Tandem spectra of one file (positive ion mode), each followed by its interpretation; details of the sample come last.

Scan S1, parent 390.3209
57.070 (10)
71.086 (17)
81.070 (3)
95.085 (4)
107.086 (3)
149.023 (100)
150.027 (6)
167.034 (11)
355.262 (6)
Composition C21H44NO5+; not identified further. This scan alone may not settle the call. RT = 272 s

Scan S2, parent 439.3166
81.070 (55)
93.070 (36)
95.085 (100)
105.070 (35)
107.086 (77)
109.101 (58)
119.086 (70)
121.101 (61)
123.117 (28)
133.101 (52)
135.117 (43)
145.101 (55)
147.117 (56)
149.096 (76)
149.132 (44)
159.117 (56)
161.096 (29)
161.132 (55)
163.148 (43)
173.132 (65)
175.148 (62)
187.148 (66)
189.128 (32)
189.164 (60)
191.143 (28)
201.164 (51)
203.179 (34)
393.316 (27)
Tentative formulas, best first: C24H43N2O5+ (100% of fragment height). By mass alone: 173.132 C13H17+, 161.132 C12H17+, 159.117 C12H15+, 149.132 C11H17+, 147.117 C11H15+, 145.101 C11H13+, 135.117 C10H15+, 133.101 C10H13+, 123.117 C9H15+, 119.086 C9H11+, 109.101 C8H13+, 107.086 C8H11+, 105.070 C8H9+, 95.085 C7H11+, 93.070 C7H9+, 81.070 C6H9+. RT = 271 s

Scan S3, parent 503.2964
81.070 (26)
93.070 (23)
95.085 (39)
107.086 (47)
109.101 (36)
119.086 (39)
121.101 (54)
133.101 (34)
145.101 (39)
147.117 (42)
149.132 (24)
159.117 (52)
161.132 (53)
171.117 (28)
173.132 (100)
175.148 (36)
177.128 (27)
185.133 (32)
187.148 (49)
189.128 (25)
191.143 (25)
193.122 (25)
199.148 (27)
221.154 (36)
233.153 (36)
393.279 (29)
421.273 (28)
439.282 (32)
Ion formula probably C29H43O7+. This scan alone may not settle the call. Confidence 0.88. RT = 260 s.
Peak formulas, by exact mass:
  81.070: C6H9+
  93.070: C7H9+
  95.085: C7H11+
  107.086: C8H11+
  109.101: C8H13+
  119.086: C9H11+
  133.101: C10H13+
  145.101: C11H13+
  147.117: C11H15+
  149.132: C11H17+
  159.117: C12H15+
  161.132: C12H17+
  171.117: C13H15+
  173.132: C13H17+
  175.148: C13H19+
  177.128: C12H17O+
  185.133: C14H17+
  187.148: C14H19+
  189.128: C13H17O+
  191.143: C13H19O+
  193.122: C12H17O2+
  199.148: C15H19+
  221.154: C14H21O2+
  233.153: C15H21O2+
  393.279: C27H37O2+
  421.273: C28H37O3+
  439.282: C28H39O4+

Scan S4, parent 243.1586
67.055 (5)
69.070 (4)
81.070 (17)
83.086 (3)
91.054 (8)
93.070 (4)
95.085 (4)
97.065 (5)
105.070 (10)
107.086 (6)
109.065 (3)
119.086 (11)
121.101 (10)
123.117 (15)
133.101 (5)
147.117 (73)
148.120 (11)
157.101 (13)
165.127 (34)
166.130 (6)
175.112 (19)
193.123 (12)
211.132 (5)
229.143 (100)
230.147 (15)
A weak lead: FA 12:2;O2 methyl ester, C13H22O4, [M+H]+. Confidence 0.54. RT = 269 s.
Peak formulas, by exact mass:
  67.055: C5H7+
  69.070: C5H9+
  81.070: C6H9+
  91.054: C7H7+
  97.065: C6H9O+
  105.070: C8H9+
  107.086: C8H11+
  119.086: C9H11+
  123.117: C9H15+
  133.101: C10H13+
  147.117: C11H15+
  157.101: C12H13+
  165.127: C11H17O+
  175.112: C12H15O+
  193.123: C12H17O2+
  211.132: C12H19O3+
  229.143: C12H21O4+

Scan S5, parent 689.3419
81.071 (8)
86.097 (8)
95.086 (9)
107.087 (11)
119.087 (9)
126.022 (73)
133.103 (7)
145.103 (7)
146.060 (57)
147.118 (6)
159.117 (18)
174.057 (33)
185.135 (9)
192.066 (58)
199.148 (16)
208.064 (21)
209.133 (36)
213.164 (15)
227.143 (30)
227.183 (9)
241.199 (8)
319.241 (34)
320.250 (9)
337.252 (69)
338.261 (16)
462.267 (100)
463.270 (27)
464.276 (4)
By mass alone: 159.117 C12H15+, 147.118 C11H15+, 107.087 C8H11+, 95.086 C7H11+, 86.097 C5H12N+, 81.071 C6H9+. RT = 268 s

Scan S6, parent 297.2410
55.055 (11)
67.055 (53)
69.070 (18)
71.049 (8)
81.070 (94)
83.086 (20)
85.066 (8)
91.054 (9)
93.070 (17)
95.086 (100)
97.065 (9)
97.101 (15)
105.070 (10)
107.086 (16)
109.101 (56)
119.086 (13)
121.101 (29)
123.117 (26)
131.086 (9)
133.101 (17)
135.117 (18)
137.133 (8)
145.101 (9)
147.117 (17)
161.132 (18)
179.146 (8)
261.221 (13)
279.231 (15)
A weak lead: FA 18:1;O2, C18H34O4, [M+H-H2O]+. Confidence 0.55. RT = 258 s.
Peak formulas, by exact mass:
  55.055: C4H7+
  67.055: C5H7+
  69.070: C5H9+
  71.049: C4H7O+
  81.070: C6H9+
  83.086: C6H11+
  85.066: C5H9O+
  91.054: C7H7+
  93.070: C7H9+
  95.086: C7H11+
  97.065: C6H9O+
  97.101: C7H13+
  105.070: C8H9+
  107.086: C8H11+
  109.101: C8H13+
  119.086: C9H11+
  123.117: C9H15+
  131.086: C10H11+
  133.101: C10H13+
  135.117: C10H15+
  137.133: C10H17+
  145.101: C11H13+
  147.117: C11H15+
  161.132: C12H17+
  261.221: C18H29O+
  279.231: C18H31O2+

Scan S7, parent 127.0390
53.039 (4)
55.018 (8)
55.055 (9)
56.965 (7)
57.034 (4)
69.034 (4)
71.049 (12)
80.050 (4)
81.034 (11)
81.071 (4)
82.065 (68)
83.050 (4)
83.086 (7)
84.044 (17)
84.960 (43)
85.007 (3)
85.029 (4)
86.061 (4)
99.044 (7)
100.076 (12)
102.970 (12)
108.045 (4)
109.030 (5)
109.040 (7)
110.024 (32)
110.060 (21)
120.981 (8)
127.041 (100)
Precursor loses CO to 99.044, CH2O2 to 81.034. By mass alone: 109.030 C6H5O2+, 85.029 C4H5O2+, 83.050 C5H7O+, 57.034 C3H5O+, 55.055 C4H7+, 55.018 C3H3O+, 53.039 C4H5+. RT = 262 s

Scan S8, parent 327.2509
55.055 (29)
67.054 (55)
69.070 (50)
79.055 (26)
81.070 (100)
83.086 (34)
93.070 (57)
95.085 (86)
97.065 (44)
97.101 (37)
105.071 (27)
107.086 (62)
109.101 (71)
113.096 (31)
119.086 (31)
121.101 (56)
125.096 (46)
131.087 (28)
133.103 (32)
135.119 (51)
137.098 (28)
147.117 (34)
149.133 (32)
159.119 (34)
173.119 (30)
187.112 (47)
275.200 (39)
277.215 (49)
By mass alone: 149.133 C11H17+, 119.086 C9H11+, 109.101 C8H13+, 107.086 C8H11+, 105.071 C8H9+, 97.101 C7H13+, 95.085 C7H11+, 93.070 C7H9+, 83.086 C6H11+, 81.070 C6H9+, 79.055 C6H7+, 69.070 C5H9+, 67.054 C5H7+, 55.055 C4H7+. RT = 273 s

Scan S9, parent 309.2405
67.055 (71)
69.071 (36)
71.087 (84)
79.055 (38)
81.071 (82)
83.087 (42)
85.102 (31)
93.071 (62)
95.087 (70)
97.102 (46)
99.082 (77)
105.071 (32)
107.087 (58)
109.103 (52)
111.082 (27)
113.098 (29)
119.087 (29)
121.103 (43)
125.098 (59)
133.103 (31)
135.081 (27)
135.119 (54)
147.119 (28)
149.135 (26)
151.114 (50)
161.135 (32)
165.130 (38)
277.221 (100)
Composition C19H33O3+; not identified further. Confidence 1.00. RT = 272 s.
Peak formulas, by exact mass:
  67.055: C5H7+
  69.071: C5H9+
  71.087: C5H11+
  79.055: C6H7+
  81.071: C6H9+
  83.087: C6H11+
  85.102: C6H13+
  93.071: C7H9+
  95.087: C7H11+
  97.102: C7H13+
  99.082: C6H11O+
  105.071: C8H9+
  107.087: C8H11+
  135.081: C9H11O+

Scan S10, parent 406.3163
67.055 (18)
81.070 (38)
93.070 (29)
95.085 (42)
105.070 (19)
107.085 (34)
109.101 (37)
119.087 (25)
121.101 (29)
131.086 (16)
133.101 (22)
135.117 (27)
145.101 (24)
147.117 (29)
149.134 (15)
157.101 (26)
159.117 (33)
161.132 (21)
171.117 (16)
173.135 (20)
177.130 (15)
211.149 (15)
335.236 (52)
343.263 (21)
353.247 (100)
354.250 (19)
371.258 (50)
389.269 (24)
Ion formula probably C21H44NO6+. This ion alone may not settle the call. Confidence 0.69. RT = 263 s.
Peak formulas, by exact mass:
  67.055: C5H7+
  81.070: C6H9+
  93.070: C7H9+
  95.085: C7H11+
  105.070: C8H9+
  107.085: C8H11+
  109.101: C8H13+
  131.086: C10H11+
  133.101: C10H13+
  135.117: C10H15+
  145.101: C11H13+
  147.117: C11H15+
  157.101: C12H13+
  159.117: C12H15+
  161.132: C12H17+
  171.117: C13H15+
  211.149: C16H19+

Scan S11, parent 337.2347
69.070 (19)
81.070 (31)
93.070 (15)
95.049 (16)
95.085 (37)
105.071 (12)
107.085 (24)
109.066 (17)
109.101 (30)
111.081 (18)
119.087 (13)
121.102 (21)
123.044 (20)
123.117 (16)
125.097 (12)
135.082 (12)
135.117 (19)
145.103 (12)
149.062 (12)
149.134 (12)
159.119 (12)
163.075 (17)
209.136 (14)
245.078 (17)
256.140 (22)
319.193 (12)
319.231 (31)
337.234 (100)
By mass alone: 135.117 C10H15+, 125.097 C8H13O+, 123.117 C9H15+, 109.101 C8H13+, 109.066 C7H9O+, 107.085 C8H11+, 105.071 C8H9+, 95.085 C7H11+, 93.070 C7H9+, 81.070 C6H9+, 69.070 C5H9+. RT = 256 s

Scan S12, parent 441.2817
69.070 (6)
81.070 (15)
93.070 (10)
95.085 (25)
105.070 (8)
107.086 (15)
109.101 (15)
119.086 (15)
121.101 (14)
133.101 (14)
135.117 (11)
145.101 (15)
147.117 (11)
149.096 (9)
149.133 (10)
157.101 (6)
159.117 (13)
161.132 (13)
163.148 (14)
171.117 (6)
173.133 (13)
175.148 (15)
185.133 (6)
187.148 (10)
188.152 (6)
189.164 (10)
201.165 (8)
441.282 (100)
Ion formula probably C24H41O7+. This ion alone may not settle the call. Confidence 0.77. RT = 262 s.
Peak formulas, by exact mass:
  69.070: C5H9+
  81.070: C6H9+
  93.070: C7H9+
  95.085: C7H11+
  105.070: C8H9+
  107.086: C8H11+
  109.101: C8H13+
  119.086: C9H11+
  133.101: C10H13+
  135.117: C10H15+
  145.101: C11H13+
  147.117: C11H15+
  149.096: C10H13O+
  149.133: C11H17+
  157.101: C12H13+
  159.117: C12H15+
  161.132: C12H17+
  163.148: C12H19+
  171.117: C13H15+
  173.133: C13H17+
  175.148: C13H19+
  185.133: C14H17+
  187.148: C14H19+
  189.164: C14H21+
  201.165: C15H21+
  441.282: C24H41O7+ (precursor)

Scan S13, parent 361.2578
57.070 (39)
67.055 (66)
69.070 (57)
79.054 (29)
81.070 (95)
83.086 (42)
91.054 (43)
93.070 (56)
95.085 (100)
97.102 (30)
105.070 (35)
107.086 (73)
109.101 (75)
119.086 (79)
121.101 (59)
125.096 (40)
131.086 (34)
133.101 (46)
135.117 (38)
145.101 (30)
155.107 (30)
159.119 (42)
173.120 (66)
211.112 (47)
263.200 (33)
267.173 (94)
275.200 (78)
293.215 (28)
A weak lead: FA 18:1;O4 methyl ester, C19H36O6, [M+H]+. Confidence 0.55. RT = 259 s.
Peak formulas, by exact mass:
  57.070: C4H9+
  67.055: C5H7+
  69.070: C5H9+
  79.054: C6H7+
  81.070: C6H9+
  83.086: C6H11+
  91.054: C7H7+
  93.070: C7H9+
  95.085: C7H11+
  97.102: C7H13+
  105.070: C8H9+
  107.086: C8H11+
  109.101: C8H13+
  119.086: C9H11+
  125.096: C8H13O+
  131.086: C10H11+
  133.101: C10H13+
  135.117: C10H15+
  145.101: C11H13+
  155.107: C9H15O2+
  263.200: C17H27O2+
  275.200: C18H27O2+

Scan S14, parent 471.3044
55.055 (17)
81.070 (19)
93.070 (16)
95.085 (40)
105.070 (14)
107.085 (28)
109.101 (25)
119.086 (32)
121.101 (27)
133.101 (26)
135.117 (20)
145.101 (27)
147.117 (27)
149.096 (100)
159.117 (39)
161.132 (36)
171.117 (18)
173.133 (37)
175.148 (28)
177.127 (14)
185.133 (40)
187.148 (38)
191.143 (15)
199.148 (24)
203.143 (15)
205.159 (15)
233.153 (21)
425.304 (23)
Likely formula C27H44O5 ([M+Na]+, ion C27H44NaO5+). This ion alone may not settle the call. Confidence 0.77. RT = 273 s.
Peak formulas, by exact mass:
  55.055: C4H7+
  81.070: C6H9+
  93.070: C7H9+
  95.085: C7H11+
  105.070: C8H9+
  107.085: C8H11+
  109.101: C8H13+
  119.086: C9H11+
  133.101: C10H13+
  135.117: C10H15+
  145.101: C11H13+
  147.117: C11H15+
  149.096: C10H13O+
  159.117: C12H15+
  161.132: C12H17+
  171.117: C13H15+
  173.133: C13H17+
  175.148: C13H19+
  177.127: C12H17O+
  185.133: C14H17+
  187.148: C14H19+
  191.143: C13H19O+
  199.148: C15H19+
  203.143: C14H19O+
  205.159: C14H21O+
  425.304: C26H42NaO3+

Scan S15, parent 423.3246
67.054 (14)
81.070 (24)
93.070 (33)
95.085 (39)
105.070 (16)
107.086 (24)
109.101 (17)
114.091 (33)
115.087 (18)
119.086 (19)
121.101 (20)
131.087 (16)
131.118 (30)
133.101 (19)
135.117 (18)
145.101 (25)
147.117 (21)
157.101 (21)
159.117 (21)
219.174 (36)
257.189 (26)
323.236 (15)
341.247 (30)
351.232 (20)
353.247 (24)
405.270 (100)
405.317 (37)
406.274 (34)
Likely formula C24H42N2O4 ([M+H]+, ion C24H43N2O4+). This scan alone may not settle the call. Confidence 0.80. RT = 257 s.
Peak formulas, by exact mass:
  67.054: C5H7+
  81.070: C6H9+
  93.070: C7H9+
  95.085: C7H11+
  105.070: C8H9+
  107.086: C8H11+
  109.101: C8H13+
  114.091: C6H12NO+
  115.087: C5H11N2O+
  119.086: C9H11+
  131.118: C6H15N2O+
  133.101: C10H13+
  135.117: C10H15+
  145.101: C11H13+
  147.117: C11H15+
  157.101: C12H13+
  159.117: C12H15+
  219.174: C15H23O+
  323.236: C23H31O+
  341.247: C23H33O2+

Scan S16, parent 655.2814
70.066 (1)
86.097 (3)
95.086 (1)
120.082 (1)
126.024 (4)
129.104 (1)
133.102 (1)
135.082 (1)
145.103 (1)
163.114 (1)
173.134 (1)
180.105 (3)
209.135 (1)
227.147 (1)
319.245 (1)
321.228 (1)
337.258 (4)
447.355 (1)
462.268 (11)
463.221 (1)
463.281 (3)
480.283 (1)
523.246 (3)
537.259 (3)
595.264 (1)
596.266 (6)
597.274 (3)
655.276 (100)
By mass alone: 135.082 C9H11O+, 133.102 C10H13+, 120.082 C8H10N+, 95.086 C7H11+, 86.097 C5H12N+, 70.066 C4H8N+. Possible markers: 86.097 (leucine or isoleucine immonium). RT = 257 s

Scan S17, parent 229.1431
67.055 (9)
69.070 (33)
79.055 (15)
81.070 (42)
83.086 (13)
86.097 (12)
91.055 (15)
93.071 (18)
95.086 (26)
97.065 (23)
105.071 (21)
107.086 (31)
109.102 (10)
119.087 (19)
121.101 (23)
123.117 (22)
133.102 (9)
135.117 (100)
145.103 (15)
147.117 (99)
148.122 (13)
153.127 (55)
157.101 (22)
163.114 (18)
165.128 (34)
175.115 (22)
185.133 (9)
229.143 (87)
Precursor loses CH2O2 + H2O to 165.128, C6H10O4 to 83.086. By mass alone: 135.117 C10H15+, 123.117 C9H15+, 109.102 C8H13+, 107.086 C8H11+, 95.086 C7H11+, 93.071 C7H9+, 86.097 C5H12N+, 83.086 C6H11+, 81.070 C6H9+, 79.055 C6H7+, 69.070 C5H9+, 67.055 C5H7+. RT = 268 s

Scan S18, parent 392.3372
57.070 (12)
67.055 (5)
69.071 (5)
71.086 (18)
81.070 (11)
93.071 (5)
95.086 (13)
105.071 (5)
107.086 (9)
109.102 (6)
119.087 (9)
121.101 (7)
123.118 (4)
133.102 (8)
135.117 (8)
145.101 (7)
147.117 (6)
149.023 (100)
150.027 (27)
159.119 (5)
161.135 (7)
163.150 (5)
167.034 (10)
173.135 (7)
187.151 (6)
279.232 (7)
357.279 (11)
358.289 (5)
By mass alone: 147.117 C11H15+, 145.101 C11H13+, 135.117 C10H15+, 133.102 C10H13+, 109.102 C8H13+, 107.086 C8H11+, 105.071 C8H9+, 95.086 C7H11+, 93.071 C7H9+, 81.070 C6H9+, 71.086 C5H11+, 57.070 C4H9+. RT = 270 s

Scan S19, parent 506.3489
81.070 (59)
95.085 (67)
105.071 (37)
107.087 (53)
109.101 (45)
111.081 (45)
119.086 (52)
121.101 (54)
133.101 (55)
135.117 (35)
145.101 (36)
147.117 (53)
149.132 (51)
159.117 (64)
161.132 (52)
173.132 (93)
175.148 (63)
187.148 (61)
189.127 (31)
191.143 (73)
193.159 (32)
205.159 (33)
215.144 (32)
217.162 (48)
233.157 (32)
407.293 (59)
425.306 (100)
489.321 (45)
Ion formula probably C29H48NO6+. This scan alone may not settle the call. Confidence 0.88. RT = 261 s.
Peak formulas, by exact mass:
  81.070: C6H9+
  95.085: C7H11+
  105.071: C8H9+
  107.087: C8H11+
  109.101: C8H13+
  111.081: C7H11O+
  119.086: C9H11+
  133.101: C10H13+
  135.117: C10H15+
  145.101: C11H13+
  147.117: C11H15+
  149.132: C11H17+
  159.117: C12H15+
  161.132: C12H17+
  173.132: C13H17+
  175.148: C13H19+
  187.148: C14H19+
  189.127: C13H17O+
  191.143: C13H19O+
  193.159: C13H21O+
  205.159: C14H21O+
  215.144: C15H19O+
  407.293: C28H39O2+
  425.306: C28H41O3+
  489.321: C29H45O6+

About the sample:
Sample origin: Mus musculus
Mass spectrometer: Q-Exactive
Preparation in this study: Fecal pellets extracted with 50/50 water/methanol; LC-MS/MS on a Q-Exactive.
Treatment: intermittent hypoxia (IHH)
Material: feces
Extract: 50/50 water/methanol
Time: collection 1
Genotype: LDLR knockout
Setting: In chamber
Dose: 4 weeks
Medium: high-fat diet
Cage: 10
Latitude and longitude as deposited: 32.84 N, 117.26 W
Data set: Mouse Fecal Metabolites
Keywords: Mouse, Fecal, Feces
Accession: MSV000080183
